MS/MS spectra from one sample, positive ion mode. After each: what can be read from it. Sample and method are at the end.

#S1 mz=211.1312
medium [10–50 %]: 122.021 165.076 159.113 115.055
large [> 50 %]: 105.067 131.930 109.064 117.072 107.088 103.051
Fragments with one fitting formula: 159.113 C7H15N2O2+. Eluted at 1480 s.

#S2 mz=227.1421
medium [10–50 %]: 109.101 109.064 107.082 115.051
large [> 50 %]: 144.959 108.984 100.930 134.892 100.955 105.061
Fragments with one fitting formula: 109.101 C8H13+, 107.082 C3H11N2O2+. Eluted at 1460 s.

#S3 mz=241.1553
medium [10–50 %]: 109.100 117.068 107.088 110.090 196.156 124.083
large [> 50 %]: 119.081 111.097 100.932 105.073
Tentative composition C12H21N2O3+. This scan alone may not settle the call. Some main peaks are unassigned, so the spectrum may be mixed. Eluted at 1558 s.

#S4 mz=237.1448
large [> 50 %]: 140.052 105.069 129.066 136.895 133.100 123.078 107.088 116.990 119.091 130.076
No annotation. Eluted at 1409 s.

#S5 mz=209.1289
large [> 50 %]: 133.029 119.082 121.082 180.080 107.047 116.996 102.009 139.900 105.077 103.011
Not annotated. Eluted at 1492 s.

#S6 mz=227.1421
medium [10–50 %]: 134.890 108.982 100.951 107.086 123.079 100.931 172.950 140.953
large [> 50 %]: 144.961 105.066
Fragments with one fitting formula: 107.086 C8H11+. Eluted at 1398 s.

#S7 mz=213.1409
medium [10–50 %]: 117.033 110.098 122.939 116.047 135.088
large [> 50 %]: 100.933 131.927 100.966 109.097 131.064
Not annotated. Eluted at 1405 s.

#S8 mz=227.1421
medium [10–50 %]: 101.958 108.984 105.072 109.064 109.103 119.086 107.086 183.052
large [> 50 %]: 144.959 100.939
Fragments with one fitting formula: 119.086 C9H11+, 107.086 C8H11+. Eluted at 1542 s.

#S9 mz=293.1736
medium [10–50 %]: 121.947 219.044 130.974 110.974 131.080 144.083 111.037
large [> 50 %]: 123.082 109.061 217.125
Tentative composition C17H25O4+. This scan alone may not settle the call. Some main peaks are unassigned, so the spectrum may be mixed. Eluted at 1574 s.

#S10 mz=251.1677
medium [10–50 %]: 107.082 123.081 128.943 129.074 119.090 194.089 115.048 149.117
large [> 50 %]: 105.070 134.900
Fragments with one fitting formula: 149.117 C7H17O3+. Eluted at 1613 s.

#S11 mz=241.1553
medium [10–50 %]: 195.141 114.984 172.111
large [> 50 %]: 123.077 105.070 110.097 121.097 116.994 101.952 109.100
Tentative composition C12H21N2O3+. This scan alone may not settle the call. Some main peaks are unassigned, so the spectrum may be mixed. Eluted at 1627 s.

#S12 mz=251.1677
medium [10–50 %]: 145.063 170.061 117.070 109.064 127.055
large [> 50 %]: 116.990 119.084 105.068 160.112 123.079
No confident match or formula. Eluted at 1587 s.

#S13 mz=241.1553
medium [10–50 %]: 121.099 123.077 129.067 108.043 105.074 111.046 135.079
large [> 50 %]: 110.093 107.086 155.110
Tentative composition C12H21N2O3+. This scan alone may not settle the call. Some main peaks are unassigned, so the spectrum may be mixed. Eluted at 1434 s.

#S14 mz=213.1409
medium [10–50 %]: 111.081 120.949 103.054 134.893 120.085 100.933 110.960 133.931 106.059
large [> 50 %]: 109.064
No annotation. Eluted at 1452 s.

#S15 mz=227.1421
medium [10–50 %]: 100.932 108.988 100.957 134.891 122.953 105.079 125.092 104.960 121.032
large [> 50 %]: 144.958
Unknown. Eluted at 1411 s.

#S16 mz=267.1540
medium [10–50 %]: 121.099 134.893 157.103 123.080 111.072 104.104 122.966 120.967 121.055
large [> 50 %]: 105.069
Fragments with one fitting formula: 105.069 C8H9+. Eluted at 1505 s.

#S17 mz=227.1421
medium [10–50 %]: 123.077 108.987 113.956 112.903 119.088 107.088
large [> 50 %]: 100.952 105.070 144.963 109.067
Fragments with one fitting formula: 105.070 C8H9+. Eluted at 1576 s.

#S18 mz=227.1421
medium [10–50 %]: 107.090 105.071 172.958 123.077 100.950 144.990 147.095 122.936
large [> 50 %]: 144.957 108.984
Unassigned. Eluted at 1582 s.

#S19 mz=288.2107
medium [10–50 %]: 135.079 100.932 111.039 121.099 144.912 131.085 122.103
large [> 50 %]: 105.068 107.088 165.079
Not annotated. Eluted at 1484 s.

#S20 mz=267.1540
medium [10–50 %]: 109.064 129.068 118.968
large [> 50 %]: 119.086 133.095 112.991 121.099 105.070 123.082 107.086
Fragments with one fitting formula: 119.086 C9H11+, 107.086 C8H11+, 105.070 C8H9+. Eluted at 1532 s.

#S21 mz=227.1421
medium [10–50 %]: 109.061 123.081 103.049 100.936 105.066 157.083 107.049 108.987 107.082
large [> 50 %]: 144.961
No annotation. Eluted at 1524 s.

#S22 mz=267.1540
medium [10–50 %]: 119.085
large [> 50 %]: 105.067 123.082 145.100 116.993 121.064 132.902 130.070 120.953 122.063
Fragments with one fitting formula: 119.085 C9H11+. Eluted at 1665 s.

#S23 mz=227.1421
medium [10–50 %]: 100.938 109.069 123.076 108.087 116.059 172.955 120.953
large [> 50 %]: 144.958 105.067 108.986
No confident match or formula. Eluted at 1612 s.

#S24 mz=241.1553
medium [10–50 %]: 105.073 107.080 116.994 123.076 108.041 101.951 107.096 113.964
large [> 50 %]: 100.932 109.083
Tentative composition C12H21N2O3+. This scan alone may not settle the call. Some main peaks are unassigned, so the spectrum may be mixed. Eluted at 1673 s.

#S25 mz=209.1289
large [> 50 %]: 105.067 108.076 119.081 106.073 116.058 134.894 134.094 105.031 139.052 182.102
Tentative composition C11H17N2O2+. Some main peaks are unassigned, so the spectrum may be mixed. Eluted at 1653 s.

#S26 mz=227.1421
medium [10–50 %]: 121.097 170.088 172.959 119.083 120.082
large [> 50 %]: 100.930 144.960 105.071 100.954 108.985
Fragments with one fitting formula: 121.097 C4H13N2O2+, 105.071 C8H9+. Eluted at 1513 s.

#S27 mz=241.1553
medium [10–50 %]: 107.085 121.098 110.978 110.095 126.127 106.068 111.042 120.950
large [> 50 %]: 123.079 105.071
Tentative composition C12H21N2O3+. This scan alone may not settle the call. Some main peaks are unassigned, so the spectrum may be mixed. Eluted at 1599 s.

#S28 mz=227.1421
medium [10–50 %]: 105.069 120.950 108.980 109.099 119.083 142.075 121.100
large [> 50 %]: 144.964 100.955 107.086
Fragments with one fitting formula: 107.086 C8H11+, 105.069 C8H9+. Eluted at 1504 s.

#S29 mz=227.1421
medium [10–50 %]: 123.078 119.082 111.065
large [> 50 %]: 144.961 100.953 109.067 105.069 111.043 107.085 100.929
Fragments with one fitting formula: 107.085 C8H11+. Eluted at 1657 s.

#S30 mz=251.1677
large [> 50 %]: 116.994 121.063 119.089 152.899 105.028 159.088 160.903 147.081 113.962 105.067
No annotation. Eluted at 1632 s.

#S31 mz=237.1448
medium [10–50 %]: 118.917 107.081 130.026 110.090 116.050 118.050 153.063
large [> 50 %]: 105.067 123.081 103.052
Fragments with one fitting formula: 118.050 C4H8NO3+, 107.081 C3H11N2O2+. Eluted at 1664 s.

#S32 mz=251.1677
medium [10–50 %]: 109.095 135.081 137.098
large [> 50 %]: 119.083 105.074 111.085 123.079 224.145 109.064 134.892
Not annotated. Eluted at 1619 s.

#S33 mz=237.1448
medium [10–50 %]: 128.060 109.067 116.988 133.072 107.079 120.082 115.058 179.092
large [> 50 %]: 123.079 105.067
No confident match or formula. Eluted at 1420 s.

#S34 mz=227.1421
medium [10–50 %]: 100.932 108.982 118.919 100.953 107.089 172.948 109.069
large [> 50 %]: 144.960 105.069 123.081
Unassigned. Eluted at 1475 s.

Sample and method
Listed for the study as a whole: rat, mouse
Acquired on: 6530 QTOF/MS
Preparation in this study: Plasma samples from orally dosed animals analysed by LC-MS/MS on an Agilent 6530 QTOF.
Material: plasma
Study: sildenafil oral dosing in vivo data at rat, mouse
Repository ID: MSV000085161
